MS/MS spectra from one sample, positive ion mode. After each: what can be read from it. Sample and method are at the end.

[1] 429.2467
70.0654, 75 "C4H8N+" / 72.0815, 28 "C4H10N+" / 84.0451, 7 "C4H6NO+" / 84.0812, 6 "C5H10N+" / 86.0965, 46 "C5H12N+" / 112.0517, 7 / 112.0875, 6 "C5H10N3+" / 116.0719, 9 / 127.0882, 9 / 136.0771, 7 / 152.0587, 6 / 197.0950, 22 / 211.1107, 9 / 225.0906, 19 / 270.1112, 6 / 295.0811, 10 / 316.1659, 17 "C17H22N3O3+" / 328.1048, 7 / 338.1739, 6 / 398.1059, 37 / 412.2256, 5 / 429.2458, 100 "C18H33N6O6+ (precursor)"
What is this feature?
Ion formula probably C18H33N6O6+. A better scan would help confirm this. Estimated probability 0.65. Elutes at 76 s.

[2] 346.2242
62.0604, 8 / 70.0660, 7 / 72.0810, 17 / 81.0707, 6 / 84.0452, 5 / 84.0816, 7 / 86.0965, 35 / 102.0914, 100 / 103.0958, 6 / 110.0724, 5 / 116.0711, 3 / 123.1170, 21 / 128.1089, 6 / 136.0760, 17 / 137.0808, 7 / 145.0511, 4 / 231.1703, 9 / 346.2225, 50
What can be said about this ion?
Fragments with one fitting formula: 123.1170 C9H15+, 86.0965 C5H12N+, 84.0816 C5H10N+, 81.0707 C6H9+, 72.0810 C4H10N+, 70.0660 C4H8N+, 62.0604 C2H8NO+. Formula candidates: C17H32NO6+ 0.11. Elutes at 77 s.

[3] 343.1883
70.0654, 71 "C4H8N+" / 72.0811, 25 "C4H10N+" / 84.0453, 8 "C4H6NO+" / 84.0816, 11 "C5H10N+" / 86.0965, 44 "C5H12N+" / 102.0555, 7 "C4H8NO2+" / 116.0708, 16 "C5H10NO2+" / 127.0884, 7 / 129.1039, 8 / 130.0653, 22 "C9H8N+" / 136.0759, 100 "C8H10NO+" / 153.0681, 12 / 155.0815, 24 "C7H11N2O2+" / 170.0614, 6 / 185.0948, 22 "C11H11N3+•" / 213.0901, 12 / 228.1356, 6 / 229.1544, 25 / 284.1381, 45 / 285.1466, 11 "C14H17N6O+" / 326.1675, 14 / 343.1876, 96 "C17H23N6O2+ (precursor)"
Annotation?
C17H23N6O2+; most likely C17H22N6O2 as [M+H]+. No structure assigned. A better scan would help confirm this. Estimated probability 0.83. Elutes at 78 s.
Chance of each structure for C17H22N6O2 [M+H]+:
- 0.40 NC(N)=NCCCC1NC(=O)C(Cc2c[nH]c3ccccc23)NC1=O
- 0.60 other

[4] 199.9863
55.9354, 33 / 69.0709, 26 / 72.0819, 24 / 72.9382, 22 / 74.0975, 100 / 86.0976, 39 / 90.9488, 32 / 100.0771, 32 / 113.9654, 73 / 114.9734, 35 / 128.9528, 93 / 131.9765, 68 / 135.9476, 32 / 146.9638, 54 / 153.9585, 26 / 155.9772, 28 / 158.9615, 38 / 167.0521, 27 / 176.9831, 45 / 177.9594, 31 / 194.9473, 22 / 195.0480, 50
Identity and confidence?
Likely inorganic or metal-containing ion. Estimated probability 0.80. Elutes at 79 s.

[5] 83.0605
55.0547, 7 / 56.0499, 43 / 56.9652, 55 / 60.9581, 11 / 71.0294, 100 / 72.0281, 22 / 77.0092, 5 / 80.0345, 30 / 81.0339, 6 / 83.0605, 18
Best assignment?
Ion formula probably C4H7N2+. The call may need more than this one scan. Some main peaks are unassigned, so the spectrum may be mixed. Elutes at 79 s.

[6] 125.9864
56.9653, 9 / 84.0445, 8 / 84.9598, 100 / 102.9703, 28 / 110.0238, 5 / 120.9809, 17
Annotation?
Reads as calcium adduct ion (CaC3H4NO2+). Estimated probability 0.65. Elutes at 81 s.

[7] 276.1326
70.0655, 20 "C4H8N+" / 72.0815, 6 "C4H10N+" / 84.0810, 18 "C5H10N+" / 86.0966, 42 "C5H12N+" / 88.0401, 5 "C3H6NO2+" / 110.0723, 8 / 116.0717, 10 / 120.0822, 11 / 129.1028, 7 "C6H13N2O+" / 130.0654, 21 "C9H8N+" / 132.0809, 29 "C9H10N+" / 136.0761, 26 "C8H10NO+" / 144.0810, 51 "C10H10N+" / 159.0916, 100 "C10H11N2+" / 160.0972, 10 / 170.0598, 24 "C11H8NO+" / 186.0684, 5 / 213.9256, 6 / 242.1427, 17 / 259.1073, 75 "C14H15N2O3+" / 260.1145, 15 "C14H16N2O3+•" / 260.1535, 14
What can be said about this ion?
Tentatively tryptophylalanine, CC(NC(=O)C(N)Cc1c[nH]c2ccccc12)C(=O)O or a related isomer (C14H17N3O3, [M+H]+). Estimated probability 0.62. Elutes at 82 s.
Chance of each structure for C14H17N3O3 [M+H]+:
- 0.62 tryptophylalanine, CC(NC(=O)C(N)Cc1c[nH]c2ccccc12)C(=O)O
- 0.04 Alanyl-tryptophan, CC(N)C(=O)NC(Cc1c[nH]c2ccccc12)C(=O)O
- 0.34 other

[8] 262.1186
86.0965, 100 "C5H12N+" / 87.0998, 3 / 104.0528, 3 / 130.0653, 5 "C9H8N+" / 132.0811, 9 "C9H10N+" / 144.0810, 25 "C10H10N+" / 145.0846, 3 / 150.0584, 17 / 159.0917, 28 "C10H11N2+" / 160.0955, 4 / 169.1341, 3 / 170.0601, 11 "C11H8NO+" / 203.0818, 6 "C11H11N2O2+" / 245.0916, 33 "C13H13N2O3+" / 246.0956, 6
What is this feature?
[M+H]+ of C13H15N3O3; probably Trp-gly, NC(Cc1c[nH]c2ccccc12)C(=O)NCC(=O)O or a near isomer. Estimated probability 0.78. Elutes at 82 s.
Chance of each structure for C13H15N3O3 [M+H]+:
- 0.78 Trp-gly, NC(Cc1c[nH]c2ccccc12)C(=O)NCC(=O)O
- 0.22 other

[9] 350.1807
60.0812, 3 "C3H10N+" / 72.0810, 6 "C4H10N+" / 74.0602, 2 "C3H8NO+" / 86.0965, 4 "C5H12N+" / 111.0440, 6 "C6H7O2+" / 120.0809, 17 "C8H10N+" / 136.0762, 4 "C8H10NO+" / 148.1333, 3 "C7H18NO2+" / 157.0495, 2 "C7H9O4+" / 173.1285, 3 / 186.0879, 3 / 190.1439, 5 "C9H20NO3+" / 201.1235, 2 / 217.0970, 3 / 232.1542, 6 "C11H22NO4+" / 235.1071, 3 / 249.1593, 2 / 263.1017, 2 / 290.1594, 14 "C13H24NO6+" / 291.1627, 2 / 322.1484, 2 "C13H24NO8+" / 350.1808, 100 "C15H28NO8+ (precursor)"
Best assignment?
Ion formula probably C15H28NO8+. Estimated probability 0.81. Elutes at 82 s.

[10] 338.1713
70.0655, 21 "C4H8N+" / 72.0811, 100 "C4H10N+" / 84.0451, 13 "C4H6NO+" / 84.0816, 13 "C5H10N+" / 86.0965, 32 "C5H12N+" / 110.0724, 5 / 120.0810, 27 "C8H10N+" / 129.1040, 20 / 136.0759, 29 "C8H10NO+" / 146.0611, 7 "C9H8NO+" / 157.0973, 17 "C7H13N2O2+" / 165.0549, 16 "C9H9O3+" / 166.0884, 15 / 182.0840, 46 "C12H10N2+•" / 188.0735, 15 / 189.0769, 9 "C8H13O5+" / 223.1101, 9 / 229.1008, 10 / 239.1023, 31 "C11H15N2O4+" / 245.1089, 9 / 269.1069, 9 / 338.1735, 11 "C16H24N3O5+ (precursor)"
Best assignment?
Tentatively Val-Gly-Tyr, CC(C)C(N)C(=O)NCC(=O)NC(Cc1ccc(O)cc1)C(=O)O or a related isomer (C16H23N3O5, [M+H]+). Estimated probability 0.52. Elutes at 83 s.
Chance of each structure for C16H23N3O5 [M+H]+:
- 0.34 Val-Gly-Tyr, CC(C)C(N)C(=O)NCC(=O)NC(Cc1ccc(O)cc1)C(=O)O
- 0.08 Gly-Val-Tyr, CC(C)C(NC(=O)CN)C(=O)NC(Cc1ccc(O)cc1)C(=O)O
- 0.58 other

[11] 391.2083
57.0704, 11 "C4H9+" / 70.0654, 5 "C4H8N+" / 71.0858, 15 "C5H11+" / 72.0811, 5 "C4H10N+" / 84.0445, 9 "C4H6NO+" / 86.0965, 15 "C5H12N+" / 116.0707, 8 "C5H10NO2+" / 126.0551, 18 "C6H8NO2+" / 132.1020, 6 "C6H14NO2+" / 149.0235, 100 "C8H5O3+" / 150.0267, 10 / 164.1072, 7 "C10H14NO+" / 167.0341, 11 "C8H7O4+" / 189.1235, 9 "C8H17N2O3+" / 230.1386, 18 "C11H20NO4+" / 307.1642, 21 "C16H23N2O4+" / 308.1671, 5 / 309.1803, 14 "C16H25N2O4+" / 355.1867, 20 "C17H27N2O6+" / 356.1894, 5 / 357.2017, 5 / 373.1967, 5 "C17H29N2O7+"
Annotation?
C17H31N2O8+; most likely C17H30N2O8 as [M+H]+. No structure assigned. A better scan would help confirm this. Estimated probability 0.88. Elutes at 83 s.

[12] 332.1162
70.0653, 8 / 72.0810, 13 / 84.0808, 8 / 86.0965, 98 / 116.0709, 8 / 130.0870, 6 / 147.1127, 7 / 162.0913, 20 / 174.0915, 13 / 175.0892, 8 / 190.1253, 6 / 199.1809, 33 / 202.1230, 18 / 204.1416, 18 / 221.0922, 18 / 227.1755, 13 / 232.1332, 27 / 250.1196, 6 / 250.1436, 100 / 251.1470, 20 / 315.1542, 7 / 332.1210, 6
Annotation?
Fragments with one fitting formula: 130.0870 C6H12NO2+, 116.0709 C5H10NO2+, 86.0965 C5H12N+, 84.0808 C5H10N+, 72.0810 C4H10N+, 70.0653 C4H8N+. Elutes at 85 s.

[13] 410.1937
70.0655, 9 "C4H8N+" / 72.0811, 28 "C4H10N+" / 84.0813, 5 "C5H10N+" / 86.0965, 50 "C5H12N+" / 117.1034, 5 / 120.0808, 17 "C8H10N+" / 136.0760, 100 "C8H10NO+" / 137.0800, 9 / 249.1594, 49 "C14H21N2O2+" / 250.1637, 10 / 277.1544, 11 "C15H21N2O3+"
Which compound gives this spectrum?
C19H28N3O7+; most likely C19H27N3O7 as [M+H]+. No structure assigned. Class: Polypeptides. Estimated probability 0.96. Elutes at 85 s.
Chance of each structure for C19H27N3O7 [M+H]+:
- 0.25 Leu-Tyr-Asp, CC(C)CC(N)C(=O)NC(Cc1ccc(O)cc1)C(=O)NC(CC(=O)O)C(=O)O
- 0.06 Ile-Tyr-Asp, CCC(C)C(N)C(=O)NC(Cc1ccc(O)cc1)C(=O)NC(CC(=O)O)C(=O)O
- 0.69 other

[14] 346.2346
70.0654, 11 "C4H8N+" / 72.0810, 59 "C4H10N+" / 73.0843, 3 / 84.0444, 3 / 86.0965, 100 "C5H12N+" / 87.0997, 6 / 102.0550, 6 "C4H8NO2+" / 118.0863, 3 / 169.1336, 9 "C9H17N2O+" / 183.1129, 6 "C9H15N2O2+" / 197.1287, 4 / 199.1807, 44 "C11H23N2O+" / 200.1842, 7 / 201.1236, 16 "C9H17N2O3+" / 215.1387, 3 / 217.1545, 4 "C10H21N2O3+" / 227.1753, 15 "C12H23N2O2+" / 229.1181, 22 "C10H17N2O4+" / 231.1701, 7 "C11H23N2O3+" / 233.1496, 3
Best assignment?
Tentatively Leu-Thr-Ile, CCC(C)C(NC(=O)C(NC(=O)C(N)CC(C)C)C(C)O)C(=O)O or a related isomer (C16H31N3O5, [M+H]+). Class: Polypeptides. Estimated probability 0.51. Elutes at 88 s.

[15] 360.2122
86.0965, 100 "C5H12N+" / 87.0997, 6 / 102.0914, 22 "C5H12NO+" / 116.0707, 8 "C5H10NO2+" / 123.1169, 4 "C9H15+" / 164.1071, 17 "C10H14NO+" / 166.1228, 5 "C10H16NO+" / 182.1177, 5 "C10H16NO2+" / 194.0815, 5 "C10H12NO3+" / 199.1808, 36 "C11H23N2O+" / 200.1284, 45 "C10H18NO3+" / 200.1838, 5 / 201.1322, 4 / 218.1387, 10 "C10H20NO4+" / 227.1754, 15 "C12H23N2O2+" / 229.1547, 3 / 247.1285, 8 "C10H19N2O5+" / 307.1644, 39 "C16H23N2O4+" / 308.1675, 5 / 325.1752, 25 "C16H25N2O5+" / 326.1785, 3 / 343.1864, 8 "C16H27N2O6+"
Annotation?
Tentatively Leu-Leu-Asp, CC(C)CC(N)C(=O)NC(CC(C)C)C(=O)NC(CC(=O)O)C(=O)O or a related isomer (C16H29N3O6, [M+H]+). Estimated probability 0.50. Elutes at 89 s.
Chance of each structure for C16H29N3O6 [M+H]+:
- 0.29 Leu-Leu-Asp, CC(C)CC(N)C(=O)NC(CC(C)C)C(=O)NC(CC(=O)O)C(=O)O
- 0.07 Leu-Ile-Asp, CCC(C)C(NC(=O)C(N)CC(C)C)C(=O)NC(CC(=O)O)C(=O)O
- 0.05 Ile-Leu-Asp, CCC(C)C(N)C(=O)NC(CC(C)C)C(=O)NC(CC(=O)O)C(=O)O
- 0.05 Ile-Ile-Asp, CCC(C)C(N)C(=O)NC(C(=O)NC(CC(=O)O)C(=O)O)C(C)CC
- 0.54 other

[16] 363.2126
70.0654, 6 "C4H8N+" / 72.0810, 21 "C4H10N+" / 86.0965, 22 "C5H12N+" / 104.0529, 5 / 150.0914, 46 "C9H12NO+" / 152.1070, 14 "C9H14NO+" / 164.1093, 9 / 168.1020, 7 "C9H14NO2+" / 186.1126, 29 "C9H16NO3+" / 200.1314, 8 / 201.1320, 9 / 210.1130, 7 / 217.1371, 10 / 241.1542, 7 "C12H21N2O3+" / 263.1751, 8 "C15H23N2O2+" / 281.1852, 6 "C15H25N2O3+" / 308.1675, 10 / 309.1799, 100 "C16H25N2O4+" / 310.1833, 23 / 326.1779, 6 / 327.1892, 7 / 345.2019, 6 "C16H29N2O6+"
Annotation?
C16H31N2O7+; most likely C16H30N2O7 as [M+H]+. No structure assigned. Estimated probability 0.73. Elutes at 89 s.

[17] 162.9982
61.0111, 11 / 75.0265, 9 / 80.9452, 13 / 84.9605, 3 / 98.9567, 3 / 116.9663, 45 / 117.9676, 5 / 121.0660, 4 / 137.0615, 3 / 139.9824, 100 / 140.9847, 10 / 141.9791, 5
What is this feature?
Likely inorganic or metal-containing ion. Estimated probability 0.80. Elutes at 91 s.

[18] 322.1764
70.0654, 13 "C4H8N+" / 72.0810, 62 "C4H10N+" / 74.0608, 6 "C3H8NO+" / 84.0454, 5 "C4H6NO+" / 84.0816, 6 "C5H10N+" / 86.0965, 21 "C5H12N+" / 116.0716, 4 "C5H10NO2+" / 120.0809, 100 "C8H10N+" / 121.0843, 8 / 129.1039, 7 / 130.0866, 3 / 131.0815, 8 "C5H11N2O2+" / 159.0300, 7 / 159.0789, 5 / 166.0886, 7 / 209.0929, 5 "C10H13N2O3+" / 219.1492, 41 "C13H19N2O+" / 220.1556, 7 / 223.1081, 24 "C11H15N2O3+" / 247.1434, 9 "C14H19N2O2+" / 322.1773, 11 "C16H24N3O4+ (precursor)"
Identity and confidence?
[M+H]+ of C16H23N3O4; probably Val-Phe-Gly, CC(C)C(N)C(=O)NC(Cc1ccccc1)C(=O)NCC(=O)O or a near isomer. Estimated probability 0.71. Elutes at 91 s.
Chance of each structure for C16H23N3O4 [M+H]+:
- 0.71 Val-Phe-Gly, CC(C)C(N)C(=O)NC(Cc1ccccc1)C(=O)NCC(=O)O
- 0.29 other

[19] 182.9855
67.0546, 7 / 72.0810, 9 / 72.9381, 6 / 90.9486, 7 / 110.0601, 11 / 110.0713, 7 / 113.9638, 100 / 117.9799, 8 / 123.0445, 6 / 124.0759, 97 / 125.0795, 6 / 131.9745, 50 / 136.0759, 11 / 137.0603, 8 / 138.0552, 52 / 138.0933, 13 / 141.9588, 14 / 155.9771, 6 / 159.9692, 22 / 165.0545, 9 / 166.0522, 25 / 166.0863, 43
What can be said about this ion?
Reads as iron adduct ion (FeC5H7N2O2+). Estimated probability 0.95. Elutes at 93 s.

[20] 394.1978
70.0654, 4 / 72.0811, 45 "C4H10N+" / 74.0603, 12 "C3H8NO+" / 84.0453, 3 / 86.0965, 11 "C5H12N+" / 98.0602, 3 / 116.0707, 8 "C5H10NO2+" / 119.0831, 6 / 120.0809, 100 "C8H10N+" / 121.0843, 9 / 132.1021, 4 / 136.0761, 8 "C8H10NO+" / 148.0606, 12 "C5H10NO4+" / 219.1493, 47 "C13H19N2O+" / 220.1526, 9 / 230.1138, 4 / 233.1528, 6 "C15H21O2+" / 247.1441, 16 "C14H19N2O2+" / 248.1475, 4 / 257.1495, 5 "C12H21N2O4+" / 275.1595, 6 "C12H23N2O5+" / 295.1279, 12 "C14H19N2O5+"
What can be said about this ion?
Tentatively Val-Phe-Glu, CC(C)C(N)C(=O)NC(Cc1ccccc1)C(=O)NC(CCC(=O)O)C(=O)O or a related isomer (C19H27N3O6, [M+H]+). Estimated probability 0.54. Elutes at 93 s.
Chance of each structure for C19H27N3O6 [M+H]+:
- 0.54 Val-Phe-Glu, CC(C)C(N)C(=O)NC(Cc1ccccc1)C(=O)NC(CCC(=O)O)C(=O)O
- 0.46 other

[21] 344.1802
70.0654, 100 "C4H8N+" / 71.0688, 5 / 72.0810, 16 "C4H10N+" / 84.0808, 5 "C5H10N+" / 86.0965, 54 "C5H12N+" / 102.0550, 3 / 102.0914, 5 "C5H12NO+" / 110.0714, 3 / 116.0708, 16 "C5H10NO2+" / 129.1024, 11 "C6H13N2O+" / 157.0972, 5 "C7H13N2O2+" / 185.0924, 17 "C8H13N2O3+" / 189.1265, 6 / 199.1807, 15 "C11H23N2O+" / 201.1237, 5 "C9H17N2O3+" / 213.0871, 22 "C9H13N2O4+" / 215.1395, 3 / 227.1751, 7 "C12H23N2O2+" / 229.1185, 4 "C10H17N2O4+" / 229.1548, 5 "C11H21N2O3+" / 247.1312, 4 / 344.1807, 12 "C15H26N3O6+ (precursor)"
Which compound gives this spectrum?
Tentatively Asp-Pro-Ile, CCC(C)C(NC(=O)C1CCCN1C(=O)C(N)CC(=O)O)C(=O)O or a related isomer (C15H25N3O6, [M+H]+). Estimated probability 0.52. Elutes at 94 s.
Chance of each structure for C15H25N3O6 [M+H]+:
- 0.23 Asp-Pro-Ile, CCC(C)C(NC(=O)C1CCCN1C(=O)C(N)CC(=O)O)C(=O)O
- 0.16 Asp-Pro-Leu, CC(C)CC(NC(=O)C1CCCN1C(=O)C(N)CC(=O)O)C(=O)O
- 0.61 other

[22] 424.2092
70.0655, 16 "C4H8N+" / 72.0812, 16 "C4H10N+" / 74.0607, 4 / 84.0452, 10 "C4H6NO+" / 84.0816, 8 "C5H10N+" / 86.0965, 56 "C5H12N+" / 110.0726, 13 / 120.0823, 17 / 126.0565, 7 / 129.1038, 11 / 136.0759, 100 "C8H10NO+" / 137.0810, 10 / 140.0697, 6 "C7H10NO2+" / 148.0624, 9 / 249.1593, 56 "C14H21N2O2+" / 250.1663, 9 "C11H24NO5+" / 261.1490, 7 "C16H21O3+" / 277.1585, 14 "C18H19N3+•"
What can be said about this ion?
Tentatively Tyr-Leu-Glu, CC(C)CC(NC(=O)C(N)Cc1ccc(O)cc1)C(=O)NC(CCC(=O)O)C(=O)O or a related isomer (C20H29N3O7, [M+H]+). Estimated probability 0.52. Elutes at 95 s.
Chance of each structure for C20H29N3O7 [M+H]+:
- 0.10 Tyr-Leu-Glu, CC(C)CC(NC(=O)C(N)Cc1ccc(O)cc1)C(=O)NC(CCC(=O)O)C(=O)O
- 0.04 Leu-Tyr-Glu, CC(C)CC(N)C(=O)NC(Cc1ccc(O)cc1)C(=O)NC(CCC(=O)O)C(=O)O
- 0.04 Tyr-Ile-Glu, CCC(C)C(NC(=O)C(N)Cc1ccc(O)cc1)C(=O)NC(CCC(=O)O)C(=O)O
- 0.82 other

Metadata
Source: Mus musculus
Instrument: Q-Exactive
Study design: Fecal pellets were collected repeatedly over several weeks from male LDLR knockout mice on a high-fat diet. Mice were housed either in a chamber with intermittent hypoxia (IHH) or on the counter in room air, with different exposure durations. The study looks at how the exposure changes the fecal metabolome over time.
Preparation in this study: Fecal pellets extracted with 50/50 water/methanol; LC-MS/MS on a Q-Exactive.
Dose: 4 weeks
Material: feces
Cage: 10
Medium: high-fat diet
Treatment: intermittent hypoxia (IHH)
Extract: 50/50 water/methanol
Latitude and longitude as deposited: 32.84 N, 117.26 W
Time: collection 2
Genotype: LDLR knockout
Setting: In chamber
Title: Mouse Fecal Metabolites
